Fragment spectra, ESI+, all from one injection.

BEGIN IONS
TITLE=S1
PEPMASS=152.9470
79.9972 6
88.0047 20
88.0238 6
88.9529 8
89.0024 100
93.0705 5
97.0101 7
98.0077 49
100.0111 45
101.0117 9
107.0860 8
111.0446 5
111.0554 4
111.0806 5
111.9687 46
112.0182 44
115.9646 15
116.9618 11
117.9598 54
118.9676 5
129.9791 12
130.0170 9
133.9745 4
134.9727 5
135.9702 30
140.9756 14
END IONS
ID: Unknown. Elutes at 13.2 min.

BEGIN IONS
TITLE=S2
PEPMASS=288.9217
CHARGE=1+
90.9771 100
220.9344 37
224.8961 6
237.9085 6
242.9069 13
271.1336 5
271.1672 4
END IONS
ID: Reads as inorganic or metal-containing ion. This scan alone may not settle the call. Elutes at 13.2 min.

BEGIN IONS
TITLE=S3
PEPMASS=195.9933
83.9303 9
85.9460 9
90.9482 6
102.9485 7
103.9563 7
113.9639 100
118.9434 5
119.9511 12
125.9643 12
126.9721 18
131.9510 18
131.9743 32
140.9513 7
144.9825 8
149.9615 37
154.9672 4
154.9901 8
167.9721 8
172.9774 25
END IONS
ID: Reads as inorganic or metal-containing ion. Elutes at 13.2 min.

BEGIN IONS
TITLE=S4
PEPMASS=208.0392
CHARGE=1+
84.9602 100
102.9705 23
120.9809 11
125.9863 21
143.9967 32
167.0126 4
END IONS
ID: Reads as calcium adduct ion (CaC7H10N3O2+). Elutes at 13.2 min.

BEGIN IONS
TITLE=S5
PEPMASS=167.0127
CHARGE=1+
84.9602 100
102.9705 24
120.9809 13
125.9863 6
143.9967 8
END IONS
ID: Reads as inorganic or metal-containing ion. Elutes at 13.2 min.

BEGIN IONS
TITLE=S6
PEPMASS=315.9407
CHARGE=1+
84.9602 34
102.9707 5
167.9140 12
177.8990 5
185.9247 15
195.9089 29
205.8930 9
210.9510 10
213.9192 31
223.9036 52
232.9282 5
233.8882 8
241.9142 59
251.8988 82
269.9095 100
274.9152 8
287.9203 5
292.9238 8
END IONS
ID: Reads as inorganic or metal-containing ion. Elutes at 13.2 min.

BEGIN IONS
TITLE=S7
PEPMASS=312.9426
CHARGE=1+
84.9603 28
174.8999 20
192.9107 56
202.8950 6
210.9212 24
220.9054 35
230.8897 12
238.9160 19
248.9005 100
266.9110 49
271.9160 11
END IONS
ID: Reads as inorganic or metal-containing ion. Elutes at 13.2 min.

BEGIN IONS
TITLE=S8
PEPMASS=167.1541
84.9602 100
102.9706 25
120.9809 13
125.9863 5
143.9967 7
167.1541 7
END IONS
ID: Reads as inorganic or metal-containing ion. This scan alone may not settle the call. Elutes at 13.2 min.

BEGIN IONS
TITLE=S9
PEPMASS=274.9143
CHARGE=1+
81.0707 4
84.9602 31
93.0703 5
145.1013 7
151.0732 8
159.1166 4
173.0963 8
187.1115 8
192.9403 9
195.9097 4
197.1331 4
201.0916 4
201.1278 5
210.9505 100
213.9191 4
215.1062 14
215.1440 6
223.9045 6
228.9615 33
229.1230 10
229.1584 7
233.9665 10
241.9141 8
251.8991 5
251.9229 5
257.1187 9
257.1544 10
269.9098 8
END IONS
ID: Reads as inorganic or metal-containing ion. This scan alone may not settle the call. Elutes at 13.2 min.

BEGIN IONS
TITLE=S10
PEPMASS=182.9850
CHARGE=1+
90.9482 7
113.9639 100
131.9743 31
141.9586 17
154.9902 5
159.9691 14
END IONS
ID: Reads as inorganic or metal-containing ion. Elutes at 13.3 min.

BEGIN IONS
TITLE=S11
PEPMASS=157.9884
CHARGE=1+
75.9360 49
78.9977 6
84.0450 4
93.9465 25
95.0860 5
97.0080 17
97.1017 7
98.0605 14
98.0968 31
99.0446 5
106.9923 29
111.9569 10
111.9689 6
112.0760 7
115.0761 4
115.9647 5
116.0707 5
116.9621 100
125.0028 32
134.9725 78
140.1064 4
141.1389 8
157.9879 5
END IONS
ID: Reads as inorganic or metal-containing ion. This scan alone may not settle the call. Elutes at 13.3 min.

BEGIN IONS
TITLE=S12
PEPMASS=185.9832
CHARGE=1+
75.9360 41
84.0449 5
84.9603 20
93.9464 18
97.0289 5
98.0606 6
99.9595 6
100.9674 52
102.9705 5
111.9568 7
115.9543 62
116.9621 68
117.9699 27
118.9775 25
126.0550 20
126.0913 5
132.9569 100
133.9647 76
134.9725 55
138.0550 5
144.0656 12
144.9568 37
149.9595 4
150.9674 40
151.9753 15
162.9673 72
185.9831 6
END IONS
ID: Reads as inorganic or metal-containing ion. Elutes at 13.3 min.

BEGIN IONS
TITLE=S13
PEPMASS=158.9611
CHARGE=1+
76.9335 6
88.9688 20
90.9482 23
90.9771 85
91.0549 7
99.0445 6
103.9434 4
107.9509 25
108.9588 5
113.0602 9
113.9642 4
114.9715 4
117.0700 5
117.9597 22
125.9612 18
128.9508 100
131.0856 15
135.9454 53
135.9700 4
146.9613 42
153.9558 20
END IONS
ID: Reads as inorganic or metal-containing ion. Elutes at 13.5 min.

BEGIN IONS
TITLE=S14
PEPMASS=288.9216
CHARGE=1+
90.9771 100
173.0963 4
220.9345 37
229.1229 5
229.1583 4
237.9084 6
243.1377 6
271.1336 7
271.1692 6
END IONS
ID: Reads as inorganic or metal-containing ion. Elutes at 13.7 min.

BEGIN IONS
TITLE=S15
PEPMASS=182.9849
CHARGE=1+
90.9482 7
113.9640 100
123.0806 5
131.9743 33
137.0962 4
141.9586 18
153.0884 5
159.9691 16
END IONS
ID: Reads as inorganic or metal-containing ion. This scan alone may not settle the call. Elutes at 13.8 min.

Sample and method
Source given for the study: environmental samples
Acquired on: Q Exactive
Study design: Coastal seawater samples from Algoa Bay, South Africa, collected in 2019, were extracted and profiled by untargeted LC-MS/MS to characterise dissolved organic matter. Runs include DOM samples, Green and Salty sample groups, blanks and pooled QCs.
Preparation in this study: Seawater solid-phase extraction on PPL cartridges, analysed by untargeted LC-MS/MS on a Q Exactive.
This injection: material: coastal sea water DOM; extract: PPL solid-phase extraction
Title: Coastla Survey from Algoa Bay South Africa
